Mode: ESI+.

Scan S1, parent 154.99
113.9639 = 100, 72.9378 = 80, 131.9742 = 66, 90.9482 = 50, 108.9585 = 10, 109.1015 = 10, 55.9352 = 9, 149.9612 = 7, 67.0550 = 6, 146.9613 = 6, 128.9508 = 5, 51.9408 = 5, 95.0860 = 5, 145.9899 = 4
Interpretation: Reads as inorganic or metal-containing ion. Confidence 0.80. tR 140 s.

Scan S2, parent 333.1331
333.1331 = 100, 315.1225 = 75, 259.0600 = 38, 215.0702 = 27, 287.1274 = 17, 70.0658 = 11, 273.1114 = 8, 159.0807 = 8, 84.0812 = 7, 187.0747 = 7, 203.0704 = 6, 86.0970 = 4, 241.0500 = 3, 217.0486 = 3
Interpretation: Low-mass fragments fit 86.0970 C5H12N+, 84.0812 C5H10N+. tR 141 s.

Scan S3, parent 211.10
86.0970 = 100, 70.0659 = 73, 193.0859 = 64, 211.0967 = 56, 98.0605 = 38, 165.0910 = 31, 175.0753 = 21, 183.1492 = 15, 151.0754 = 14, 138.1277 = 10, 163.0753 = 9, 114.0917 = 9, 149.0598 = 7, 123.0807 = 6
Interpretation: Unknown. tR 125 s.

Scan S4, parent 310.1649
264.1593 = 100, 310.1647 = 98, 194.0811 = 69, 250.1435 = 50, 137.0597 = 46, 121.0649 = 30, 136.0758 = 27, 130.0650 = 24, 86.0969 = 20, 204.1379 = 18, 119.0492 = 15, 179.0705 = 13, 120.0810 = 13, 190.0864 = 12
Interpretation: Low-mass fragments fit 136.0758 C8H10NO+, 130.0650 C9H8N+, 121.0649 C8H9O+, 120.0810 C8H10N+, 86.0969 C5H12N+. Possible markers: 136.0758 (tyrosine immonium), 130.0650 (indole methylene), 86.0969 (leucine or isoleucine immonium). tR 139 s.

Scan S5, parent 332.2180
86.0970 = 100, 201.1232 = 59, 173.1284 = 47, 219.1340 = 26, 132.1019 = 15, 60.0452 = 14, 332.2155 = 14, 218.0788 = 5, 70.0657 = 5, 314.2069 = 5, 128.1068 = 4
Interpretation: Low-mass fragments fit 173.1284 C8H17N2O2+, 132.1019 C6H14NO2+, 86.0970 C5H12N+. Possible markers: 86.0970 (leucine or isoleucine immonium). tR 131 s.

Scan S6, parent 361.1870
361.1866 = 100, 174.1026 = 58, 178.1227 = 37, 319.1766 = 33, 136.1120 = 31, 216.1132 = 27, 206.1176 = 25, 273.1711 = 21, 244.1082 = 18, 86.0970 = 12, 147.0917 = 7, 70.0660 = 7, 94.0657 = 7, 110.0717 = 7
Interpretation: Low-mass fragments fit 174.1026 C10H12N3+, 147.0917 C9H11N2+, 136.1120 C9H14N+, 110.0717 C5H8N3+, 94.0657 C6H8N+, 86.0970 C5H12N+. Possible markers: 86.0970 (leucine or isoleucine immonium). tR 134 s.

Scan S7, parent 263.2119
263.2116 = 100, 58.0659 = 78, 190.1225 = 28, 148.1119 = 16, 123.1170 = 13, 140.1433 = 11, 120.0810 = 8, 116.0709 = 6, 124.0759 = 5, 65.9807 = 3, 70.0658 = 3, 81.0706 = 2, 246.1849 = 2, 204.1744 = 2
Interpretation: Low-mass fragments fit 140.1433 C9H18N+, 124.0759 C7H10NO+, 123.1170 C9H15+, 120.0810 C8H10N+. tR 124 s.

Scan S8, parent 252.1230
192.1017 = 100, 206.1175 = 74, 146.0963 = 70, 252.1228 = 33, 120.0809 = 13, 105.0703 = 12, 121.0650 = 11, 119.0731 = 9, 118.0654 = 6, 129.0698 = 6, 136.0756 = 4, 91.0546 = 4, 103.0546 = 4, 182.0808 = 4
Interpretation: Low-mass fragments fit 146.0963 C10H12N+, 129.0698 C10H9+, 121.0650 C8H9O+, 120.0809 C8H10N+, 118.0654 C8H8N+, 105.0703 C8H9+. tR 119 s.

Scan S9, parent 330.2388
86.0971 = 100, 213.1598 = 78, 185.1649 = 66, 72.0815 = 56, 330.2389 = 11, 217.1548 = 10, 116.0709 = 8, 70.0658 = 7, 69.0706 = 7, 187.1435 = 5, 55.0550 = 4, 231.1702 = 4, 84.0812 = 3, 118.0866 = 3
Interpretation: Low-mass fragments fit 116.0709 C5H10NO2+, 86.0971 C5H12N+. Possible markers: 86.0971 (leucine or isoleucine immonium). tR 118 s.

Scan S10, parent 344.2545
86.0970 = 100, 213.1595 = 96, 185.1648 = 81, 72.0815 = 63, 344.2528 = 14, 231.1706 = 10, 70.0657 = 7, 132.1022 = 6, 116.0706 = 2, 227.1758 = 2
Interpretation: Low-mass fragments fit 132.1022 C6H14NO2+, 86.0970 C5H12N+, 70.0657 C4H8N+. Possible markers: 86.0970 (leucine or isoleucine immonium). tR 138 s.

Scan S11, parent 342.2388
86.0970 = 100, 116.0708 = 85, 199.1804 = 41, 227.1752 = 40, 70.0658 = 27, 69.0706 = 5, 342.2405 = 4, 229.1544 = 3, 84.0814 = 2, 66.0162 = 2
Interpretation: Low-mass fragments fit 116.0708 C5H10NO2+, 86.0970 C5H12N+. Possible markers: 86.0970 (leucine or isoleucine immonium). tR 119 s.

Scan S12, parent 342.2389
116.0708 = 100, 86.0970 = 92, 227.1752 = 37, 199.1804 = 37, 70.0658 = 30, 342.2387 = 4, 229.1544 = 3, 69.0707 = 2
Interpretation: Low-mass fragments fit 116.0708 C5H10NO2+, 86.0970 C5H12N+. Possible markers: 86.0970 (leucine or isoleucine immonium). tR 124 s.

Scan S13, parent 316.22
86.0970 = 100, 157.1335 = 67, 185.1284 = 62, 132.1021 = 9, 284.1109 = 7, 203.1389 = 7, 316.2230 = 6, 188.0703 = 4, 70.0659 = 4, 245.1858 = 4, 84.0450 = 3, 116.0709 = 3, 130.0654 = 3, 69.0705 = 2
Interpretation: Low-mass fragments fit 132.1021 C6H14NO2+, 86.0970 C5H12N+. Possible markers: 86.0970 (leucine or isoleucine immonium). tR 130 s.

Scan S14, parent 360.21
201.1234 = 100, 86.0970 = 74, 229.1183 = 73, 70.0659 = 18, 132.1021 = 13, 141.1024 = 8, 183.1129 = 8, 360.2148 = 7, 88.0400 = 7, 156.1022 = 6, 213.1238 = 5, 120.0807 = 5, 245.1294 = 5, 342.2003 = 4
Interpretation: Low-mass fragments fit 156.1022 C8H14NO2+, 141.1024 C7H13N2O+, 132.1021 C6H14NO2+, 88.0400 C3H6NO2+, 86.0970 C5H12N+. Possible markers: 86.0970 (leucine or isoleucine immonium). tR 132 s.

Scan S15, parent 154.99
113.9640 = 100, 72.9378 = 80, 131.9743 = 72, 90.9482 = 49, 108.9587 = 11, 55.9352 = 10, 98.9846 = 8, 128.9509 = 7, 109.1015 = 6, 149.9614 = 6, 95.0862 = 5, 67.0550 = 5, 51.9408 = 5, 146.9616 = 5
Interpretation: Reads as inorganic or metal-containing ion. Confidence 0.80. tR 143 s.

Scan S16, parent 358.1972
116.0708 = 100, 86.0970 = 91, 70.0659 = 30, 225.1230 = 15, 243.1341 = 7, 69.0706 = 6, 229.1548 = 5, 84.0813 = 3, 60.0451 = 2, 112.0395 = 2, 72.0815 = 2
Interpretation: Low-mass fragments fit 116.0708 C5H10NO2+, 86.0970 C5H12N+. Possible markers: 86.0970 (leucine or isoleucine immonium). tR 124 s.

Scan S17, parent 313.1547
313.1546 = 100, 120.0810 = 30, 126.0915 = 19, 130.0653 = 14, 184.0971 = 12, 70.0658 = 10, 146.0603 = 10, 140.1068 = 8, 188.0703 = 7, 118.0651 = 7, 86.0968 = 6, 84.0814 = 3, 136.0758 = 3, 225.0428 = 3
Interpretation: Low-mass fragments fit 136.0758 C8H10NO+, 130.0653 C9H8N+, 126.0915 C7H12NO+, 120.0810 C8H10N+, 118.0651 C8H8N+, 86.0968 C5H12N+, 84.0814 C5H10N+. Possible markers: 130.0653 (indole methylene), 120.0810 (phenylalanine immonium), 86.0968 (leucine or isoleucine immonium). tR 142 s.

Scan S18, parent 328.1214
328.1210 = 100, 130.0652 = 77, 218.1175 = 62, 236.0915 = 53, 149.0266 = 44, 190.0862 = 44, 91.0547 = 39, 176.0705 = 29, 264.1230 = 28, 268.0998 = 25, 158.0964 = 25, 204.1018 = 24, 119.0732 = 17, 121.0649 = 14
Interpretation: Low-mass fragments fit 158.0964 C11H12N+, 130.0652 C9H8N+, 121.0649 C8H9O+, 91.0547 C7H7+. Possible markers: 130.0652 (indole methylene), 91.0547 (benzyl or tropylium). tR 124 s.

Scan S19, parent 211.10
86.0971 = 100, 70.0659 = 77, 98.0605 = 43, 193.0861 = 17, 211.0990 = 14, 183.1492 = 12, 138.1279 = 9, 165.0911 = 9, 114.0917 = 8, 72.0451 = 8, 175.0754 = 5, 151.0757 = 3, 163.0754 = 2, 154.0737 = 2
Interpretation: Not annotated. tR 123 s.

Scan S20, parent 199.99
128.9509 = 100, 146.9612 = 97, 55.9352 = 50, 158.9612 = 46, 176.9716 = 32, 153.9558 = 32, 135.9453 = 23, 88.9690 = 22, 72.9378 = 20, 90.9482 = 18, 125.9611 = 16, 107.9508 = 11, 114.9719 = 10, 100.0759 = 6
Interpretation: Reads as inorganic or metal-containing ion. Confidence 0.80. tR 143 s.

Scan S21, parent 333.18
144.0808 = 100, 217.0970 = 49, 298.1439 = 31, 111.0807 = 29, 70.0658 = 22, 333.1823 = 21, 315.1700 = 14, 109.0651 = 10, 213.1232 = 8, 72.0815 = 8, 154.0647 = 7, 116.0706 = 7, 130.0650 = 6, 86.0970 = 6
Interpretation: Low-mass fragments fit 144.0808 C10H10N+, 130.0650 C9H8N+, 116.0706 C5H10NO2+, 111.0807 C7H11O+, 109.0651 C7H9O+, 86.0970 C5H12N+. tR 120 s.

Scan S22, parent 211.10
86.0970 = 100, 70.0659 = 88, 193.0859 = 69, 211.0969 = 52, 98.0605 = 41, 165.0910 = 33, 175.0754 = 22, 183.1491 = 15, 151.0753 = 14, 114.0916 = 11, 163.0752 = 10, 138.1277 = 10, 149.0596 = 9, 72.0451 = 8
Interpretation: Unassigned. tR 121 s.

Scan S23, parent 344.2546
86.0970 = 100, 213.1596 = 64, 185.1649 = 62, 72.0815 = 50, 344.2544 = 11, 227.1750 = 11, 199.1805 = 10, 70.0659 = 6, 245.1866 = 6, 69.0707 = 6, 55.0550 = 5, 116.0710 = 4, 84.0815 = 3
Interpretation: Low-mass fragments fit 86.0970 C5H12N+. Possible markers: 86.0970 (leucine or isoleucine immonium). tR 130 s.

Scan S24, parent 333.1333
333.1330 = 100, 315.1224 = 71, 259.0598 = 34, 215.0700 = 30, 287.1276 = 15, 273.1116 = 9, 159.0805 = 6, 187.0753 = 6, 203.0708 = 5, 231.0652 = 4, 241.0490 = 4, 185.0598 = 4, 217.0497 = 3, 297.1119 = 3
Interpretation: Low-mass fragments fit 159.0805 C11H11O+. tR 139 s.

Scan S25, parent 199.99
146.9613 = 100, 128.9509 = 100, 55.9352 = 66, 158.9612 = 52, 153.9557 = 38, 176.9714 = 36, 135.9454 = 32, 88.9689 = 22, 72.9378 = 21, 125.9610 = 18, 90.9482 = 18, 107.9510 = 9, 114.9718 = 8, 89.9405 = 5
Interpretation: Reads as inorganic or metal-containing ion. Confidence 0.80. tR 140 s.

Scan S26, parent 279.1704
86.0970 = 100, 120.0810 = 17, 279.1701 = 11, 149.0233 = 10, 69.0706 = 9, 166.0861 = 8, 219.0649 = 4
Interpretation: Low-mass fragments fit 149.0233 C8H5O3+, 120.0810 C8H10N+, 86.0970 C5H12N+. Possible markers: 120.0810 (phenylalanine immonium), 86.0970 (leucine or isoleucine immonium). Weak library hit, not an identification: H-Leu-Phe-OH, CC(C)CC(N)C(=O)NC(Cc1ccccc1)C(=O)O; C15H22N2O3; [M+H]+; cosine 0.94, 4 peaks. tR 123 s.

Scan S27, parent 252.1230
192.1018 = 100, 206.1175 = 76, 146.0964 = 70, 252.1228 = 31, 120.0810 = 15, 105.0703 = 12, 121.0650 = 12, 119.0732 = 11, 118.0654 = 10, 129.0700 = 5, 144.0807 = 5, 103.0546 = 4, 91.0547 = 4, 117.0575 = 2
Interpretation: Low-mass fragments fit 146.0964 C10H12N+, 129.0700 C10H9+, 121.0650 C8H9O+, 120.0810 C8H10N+, 118.0654 C8H8N+, 105.0703 C8H9+. tR 121 s.

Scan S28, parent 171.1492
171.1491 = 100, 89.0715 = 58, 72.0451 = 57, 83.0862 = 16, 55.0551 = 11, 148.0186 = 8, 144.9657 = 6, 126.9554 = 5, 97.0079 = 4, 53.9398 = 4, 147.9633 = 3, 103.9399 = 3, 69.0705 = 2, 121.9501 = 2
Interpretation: Low-mass fragments fit 89.0715 C3H9N2O+, 83.0862 C6H11+. tR 138 s.

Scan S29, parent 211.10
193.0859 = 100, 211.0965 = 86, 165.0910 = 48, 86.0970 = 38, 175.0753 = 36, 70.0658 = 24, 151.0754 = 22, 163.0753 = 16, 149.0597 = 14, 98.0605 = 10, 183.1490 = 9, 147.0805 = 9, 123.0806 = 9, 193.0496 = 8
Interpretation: Unassigned. tR 118 s.

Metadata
Sample origin: Nigrospora oryzae
Acquired on: Q Exactive Plus
Preparation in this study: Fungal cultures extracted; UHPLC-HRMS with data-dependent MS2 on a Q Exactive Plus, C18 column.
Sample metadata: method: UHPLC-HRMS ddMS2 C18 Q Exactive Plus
Project: environmental fungi dataset 01
